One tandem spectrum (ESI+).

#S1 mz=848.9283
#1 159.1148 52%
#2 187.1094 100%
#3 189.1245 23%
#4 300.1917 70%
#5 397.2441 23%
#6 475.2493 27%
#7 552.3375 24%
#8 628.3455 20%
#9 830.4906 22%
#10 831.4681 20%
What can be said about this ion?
Not annotated. Eluted at 4.6 min.

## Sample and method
Sample origin: Homo sapiens
MS platform: maXis
Study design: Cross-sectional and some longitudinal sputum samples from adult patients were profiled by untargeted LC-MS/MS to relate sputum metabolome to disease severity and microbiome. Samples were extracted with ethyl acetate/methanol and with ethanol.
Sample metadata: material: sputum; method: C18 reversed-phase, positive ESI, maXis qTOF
Data set: Cross Sectional CF Sputum Samples
